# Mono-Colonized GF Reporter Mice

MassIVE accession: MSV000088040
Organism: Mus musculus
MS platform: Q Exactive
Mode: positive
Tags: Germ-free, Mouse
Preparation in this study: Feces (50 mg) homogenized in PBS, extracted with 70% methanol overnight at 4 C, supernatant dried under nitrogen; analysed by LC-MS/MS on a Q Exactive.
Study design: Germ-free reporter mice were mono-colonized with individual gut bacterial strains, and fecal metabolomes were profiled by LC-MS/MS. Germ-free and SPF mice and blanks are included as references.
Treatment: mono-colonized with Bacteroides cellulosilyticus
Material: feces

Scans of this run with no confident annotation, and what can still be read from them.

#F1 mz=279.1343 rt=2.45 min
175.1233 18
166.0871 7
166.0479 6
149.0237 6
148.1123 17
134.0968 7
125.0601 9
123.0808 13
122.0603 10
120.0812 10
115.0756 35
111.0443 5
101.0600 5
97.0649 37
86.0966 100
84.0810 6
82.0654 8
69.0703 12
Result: Fragments with one fitting formula: 148.1123 C10H14N+, 123.0808 C8H11O+, 115.0756 C6H11O2+, 97.0649 C6H9O+, 86.0966 C5H12N+. Commonly read as 86.0966 (leucine or isoleucine immonium), though other structures fit. Candidate ion formulas, none certain: C14H19N2O4+ 0.69. Top candidate: [M+H]+ of C14H18N2O4. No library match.

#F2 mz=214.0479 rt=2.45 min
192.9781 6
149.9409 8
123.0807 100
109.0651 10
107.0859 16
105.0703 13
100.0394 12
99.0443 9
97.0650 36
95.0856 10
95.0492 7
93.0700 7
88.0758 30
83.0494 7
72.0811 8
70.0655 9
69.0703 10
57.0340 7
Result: Composition C10H9NNaO3+; not identified further. This ion alone may not settle the call. Some main peaks are unassigned, so the spectrum may be mixed.

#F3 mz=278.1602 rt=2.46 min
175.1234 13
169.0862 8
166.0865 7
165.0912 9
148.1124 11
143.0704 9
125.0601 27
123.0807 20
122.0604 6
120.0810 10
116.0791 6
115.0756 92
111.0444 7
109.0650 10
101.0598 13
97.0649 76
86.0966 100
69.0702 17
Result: Composition C12H24NO6+; not identified further. This scan alone may not settle the call.

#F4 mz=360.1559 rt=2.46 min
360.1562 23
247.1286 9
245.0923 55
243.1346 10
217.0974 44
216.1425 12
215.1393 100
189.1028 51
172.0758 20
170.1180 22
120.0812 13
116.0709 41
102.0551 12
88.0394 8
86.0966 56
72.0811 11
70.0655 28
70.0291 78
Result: Composition C18H22N3O5+; not identified further. This ion alone may not settle the call.

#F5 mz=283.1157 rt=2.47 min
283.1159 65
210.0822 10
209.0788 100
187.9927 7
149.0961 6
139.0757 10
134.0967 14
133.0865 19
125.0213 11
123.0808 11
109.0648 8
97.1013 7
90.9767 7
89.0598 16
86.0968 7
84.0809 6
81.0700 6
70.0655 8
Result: Peaks explained: 209.0788 C9H14NaO4+, 133.0865 C6H13O3+, 89.0598 C4H9O2+. Ion C12H20NaO6+, likely [M+Na]+ of C12H20O6; structure open.
Chance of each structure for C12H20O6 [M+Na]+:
- Cinbotolide D, CC1C(=O)OC(C)(C2OC(C)(O)C(O)C2C)C1O, p=6%
- 1,2,3-tripropanoylglycerol, CCC(=O)OCC(COC(=O)CC)OC(=O)CC, p=6%
- other, p=88%

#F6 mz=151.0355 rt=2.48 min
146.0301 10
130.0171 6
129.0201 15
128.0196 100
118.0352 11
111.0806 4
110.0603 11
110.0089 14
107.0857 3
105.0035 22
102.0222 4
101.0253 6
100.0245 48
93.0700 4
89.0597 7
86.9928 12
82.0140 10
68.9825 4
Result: Likely magnesium adduct ion: MgC5H7N2O2+.

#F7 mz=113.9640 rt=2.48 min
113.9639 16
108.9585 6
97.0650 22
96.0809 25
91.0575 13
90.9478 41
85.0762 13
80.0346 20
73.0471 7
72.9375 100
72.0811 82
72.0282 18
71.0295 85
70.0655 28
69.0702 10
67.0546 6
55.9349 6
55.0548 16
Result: Formula: undetermined. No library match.

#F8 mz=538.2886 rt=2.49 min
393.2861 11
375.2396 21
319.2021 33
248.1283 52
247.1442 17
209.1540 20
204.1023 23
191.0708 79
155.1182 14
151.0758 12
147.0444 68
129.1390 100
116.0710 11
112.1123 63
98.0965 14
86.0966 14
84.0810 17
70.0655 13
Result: Tentative composition C24H44NO12+. This scan alone may not settle the call.
